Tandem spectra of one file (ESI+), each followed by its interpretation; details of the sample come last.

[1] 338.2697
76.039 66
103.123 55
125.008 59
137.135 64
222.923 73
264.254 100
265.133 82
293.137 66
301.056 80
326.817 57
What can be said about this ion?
Tentative composition C20H36NO3+. Observed at 5.4 min.

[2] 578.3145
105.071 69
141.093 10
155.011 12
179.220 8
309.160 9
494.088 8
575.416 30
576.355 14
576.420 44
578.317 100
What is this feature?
Fragments with one fitting formula: 141.093 C8H13O2+, 105.071 C8H9+. Observed at 6.6 min.

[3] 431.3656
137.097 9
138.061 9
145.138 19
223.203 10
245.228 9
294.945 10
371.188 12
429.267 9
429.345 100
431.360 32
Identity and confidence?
No annotation. Observed at 6.5 min.

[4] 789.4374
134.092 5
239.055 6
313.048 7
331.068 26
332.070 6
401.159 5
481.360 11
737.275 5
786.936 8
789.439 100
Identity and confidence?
[M+Na]+ of C41H66O13; a weak lead is Soyasaponin IV, CC1(C)CC(O)C2(C)CCC3(C)C(=CCC4C5(C)CCC(OC6OC(C(=O)O)C(O)C(O)C6OC6OCC(O)C(O)C6O)C(C)(CO)C5CCC43C)C2C1 or something close to it. Another ion of the same compound would help confirm this. Observed at 4.7 min.
Peak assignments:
  239.055 C11H11O6+
  331.068 C13H15O10+
  789.439 precursor

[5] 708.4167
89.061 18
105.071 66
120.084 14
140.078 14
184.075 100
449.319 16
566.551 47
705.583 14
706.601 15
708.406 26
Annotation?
Fragments with one fitting formula: 105.071 C8H9+, 89.061 C4H9O2+. Often a marker: 89.061 (polyethylene glycol unit); isomers are possible. Observed at 6.5 min.

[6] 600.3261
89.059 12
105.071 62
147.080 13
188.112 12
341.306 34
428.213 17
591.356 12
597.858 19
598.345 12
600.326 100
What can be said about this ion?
Fragments with one fitting formula: 105.071 C8H9+, 89.059 C4H9O2+. Often a marker: 89.059 (polyethylene glycol unit); isomers are possible. Observed at 6.6 min.

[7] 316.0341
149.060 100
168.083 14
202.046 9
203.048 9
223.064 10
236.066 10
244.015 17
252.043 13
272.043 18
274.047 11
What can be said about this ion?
Tentatively Efavirenz, O=C1Nc2ccc(Cl)cc2C(C#CC2CC2)(C(F)(F)F)O1 (C14H9ClF3NO2, [M+H]+). Likely class: Benzoxazines. Observed at 5.3 min.
Candidates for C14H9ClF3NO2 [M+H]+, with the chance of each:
  Efavirenz, O=C1Nc2ccc(Cl)cc2C(C#CC2CC2)(C(F)(F)F)O1 56%
  none of these 44%
Peak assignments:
  149.060 C9H9O2+
  168.083 C12H10N+
  202.046 C12H6F2N+
  244.015 C11H6ClF3N+

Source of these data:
Source: Homo sapiens
MS platform: impact
Preparation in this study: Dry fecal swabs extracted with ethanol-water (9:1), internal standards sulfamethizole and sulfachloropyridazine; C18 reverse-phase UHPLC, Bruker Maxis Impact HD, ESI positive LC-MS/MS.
This injection: clinical group: healthy; material: feces; method: C18 reverse phase, ESI positive, Maxis Impact HD; time: day 6; extract: ethanol-water (9:1)
Data set: Malawi Legume Study
Accession: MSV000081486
